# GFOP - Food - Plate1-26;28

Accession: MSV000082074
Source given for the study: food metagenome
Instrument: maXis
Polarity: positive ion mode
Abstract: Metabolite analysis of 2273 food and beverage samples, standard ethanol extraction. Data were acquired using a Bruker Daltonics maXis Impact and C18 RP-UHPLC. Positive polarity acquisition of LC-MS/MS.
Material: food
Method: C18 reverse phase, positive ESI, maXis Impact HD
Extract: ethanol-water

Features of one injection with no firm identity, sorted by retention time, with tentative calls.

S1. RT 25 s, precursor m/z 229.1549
(229.1551 857) precursor
(199.1443 46) C10H19N2O2+ loss of CH2O
(184.1090 194)
(146.9985 54)
(143.0890 73)
(142.0864 1000) C7H12NO2+ loss of C4H9NO
(141.0659 58) C6H9N2O2+ loss of C5H12O
(139.0870 60) C7H11N2O+ loss of C4H10O2
(124.0774 61)
(116.9845 48)
(116.0720 50) C5H10NO2+ loss of C6H11NO
(114.0891 44)
(114.0564 119) C5H8NO2+ loss of C6H13NO
(110.9752 87)
(98.9752 62)
(96.0807 45) C6H10N+ loss of C5H11NO3
(70.0669 217)
ID: Tentatively Tmap, CC(C(=O)N1CCCC1C(=O)[O-])[N+](C)(C)C (C11H21N2O3, [M]+).
Candidates, with the chance of each: Tmap, CC(C(=O)N1CCCC1C(=O)[O-])[N+](C)(C)C as [M]+, p=0.62; C[N+](C)(C)CCC(=O)N1CCCC1C(=O)O as [M]+ (in silico), p=0.03; none of these, p=0.35

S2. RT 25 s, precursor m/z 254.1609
(254.1609 109) precursor
(196.1166 101)
(195.1128 1000) C10H15N2O2+ loss of CH5N3
(194.1274 51) C10H16N3O+ loss of CH4N2O
(167.1182 244) C9H15N2O+ loss of C2H5N3O
(125.0706 196) C6H9N2O+ loss of C5H11N3O
(98.0609 76) C5H8NO+ loss of C6H12N4O
ID: [M+H]+ of C11H19N5O2; a weak lead is Verpacamide A, NC(N)=NCCCC1NC(=O)C2CCCN2C1=O or something close to it. Likely class: Carboxylic acids and derivatives.
Candidates for C11H19N5O2 [M+H]+, with the chance of each: Verpacamide A, NC(N)=NCCCC1NC(=O)C2CCCN2C1=O, p=0.59; none of these, p=0.41

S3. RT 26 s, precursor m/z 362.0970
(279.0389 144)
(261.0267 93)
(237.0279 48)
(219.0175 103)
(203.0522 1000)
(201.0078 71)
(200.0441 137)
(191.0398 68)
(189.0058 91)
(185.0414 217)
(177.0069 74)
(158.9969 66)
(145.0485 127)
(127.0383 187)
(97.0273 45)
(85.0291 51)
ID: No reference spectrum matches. No confident formula. Losses from the precursor: C6H10O5 to 200.0441. By mass alone: 85.0291 C4H5O2+.

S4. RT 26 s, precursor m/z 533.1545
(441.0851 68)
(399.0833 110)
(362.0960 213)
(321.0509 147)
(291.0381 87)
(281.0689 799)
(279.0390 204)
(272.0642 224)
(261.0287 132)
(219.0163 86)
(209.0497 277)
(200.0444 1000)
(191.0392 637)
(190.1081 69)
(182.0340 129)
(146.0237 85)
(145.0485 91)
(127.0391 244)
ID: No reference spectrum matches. No confident formula. Losses from the precursor: C12H20O10 to 209.0497.

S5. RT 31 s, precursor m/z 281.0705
(237.0197 46)
(219.0157 70)
(189.0091 79) C4H5N4O3S+ loss of C7H8
(177.0065 101)
(176.0738 47)
(158.9939 120)
(151.0810 77)
(151.0284 60)
(150.0776 1000)
(136.0618 144)
(120.0774 87)
(98.9767 64)
ID: Tentative composition C11H13N4O3S+. Another ion of the same compound would help confirm this.

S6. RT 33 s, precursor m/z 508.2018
(167.0899 113)
(166.0865 1000) C9H12NO2+
(149.0591 62) C9H9O2+
(121.0852 75)
(120.0810 878) C8H10N+
ID: Tentative composition C21H34NO13+. Another ion of the same compound would help confirm this.

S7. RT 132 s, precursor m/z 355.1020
(355.1024 64) precursor
(337.0899 90) C16H17O8+ loss of H2O
(319.0795 190) C16H15O7+ loss of 2 H2O
(301.0684 101)
(289.0711 143) C15H13O6+ loss of CH6O3
(273.0763 62) C15H13O5+ loss of CH6O4
(259.0588 192) C14H11O5+ loss of C2H8O4
(245.0807 146) C14H13O4+ loss of C2H6O5
(236.0649 104)
(235.0601 1000) C12H11O5+ loss of C4H8O4
(233.0403 56)
(219.0656 132) C12H11O4+ loss of C4H8O5
(217.0483 52) C12H9O4+ loss of C4H10O5
(207.0634 87)
(206.0553 276)
(205.0481 524) C11H9O4+ loss of C5H10O5
ID: [M+H]+ of C16H18O9; a weak lead is Biflorin, Cc1cc(=O)c2c(O)c(C3OC(CO)C(O)C(O)C3O)c(O)cc2o1 or something close to it.
Candidates for C16H18O9 [M+H]+, with the chance of each: Biflorin, Cc1cc(=O)c2c(O)c(C3OC(CO)C(O)C(O)C3O)c(O)cc2o1, p=0.37; Isobiflorin, Cc1cc(=O)c2c(O)cc(O)c(C3OC(CO)C(O)C(O)C3O)c2o1, p=0.21; none of these, p=0.42

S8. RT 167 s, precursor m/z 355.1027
(319.0820 59) C16H15O7+ loss of 2 H2O
(301.0699 147) C16H13O6+ loss of 3 H2O
(283.0611 112) C16H11O5+ loss of H8O4
(271.0599 185) C15H11O5+ loss of CH8O4
(259.0607 245) C14H11O5+ loss of C2H8O4
(255.0655 53) C15H11O4+ loss of CH8O5
(245.0811 143) C14H13O4+ loss of C2H6O5
(236.0655 124)
(235.0605 993) C12H11O5+ loss of C4H8O4
(232.0645 48)
(231.0659 221) C13H11O4+ loss of C3H8O5
(217.0513 123) C12H9O4+ loss of C4H10O5
(206.0539 119)
(205.0496 1000) C11H9O4+ loss of C5H10O5
(203.0718 41) C12H11O3+ loss of C4H8O6
(193.0507 52) C10H9O4+ loss of C6H10O5
(189.0536 107) C11H9O3+ loss of C5H10O6
ID: [M+H]+ of C16H18O9; a weak lead is Biflorin, Cc1cc(=O)c2c(O)c(C3OC(CO)C(O)C(O)C3O)c(O)cc2o1 or something close to it.
Candidates for C16H18O9 [M+H]+, with the chance of each: Biflorin, Cc1cc(=O)c2c(O)c(C3OC(CO)C(O)C(O)C3O)c(O)cc2o1, p=0.37; Isobiflorin, Cc1cc(=O)c2c(O)cc(O)c(C3OC(CO)C(O)C(O)C3O)c2o1, p=0.21; none of these, p=0.42
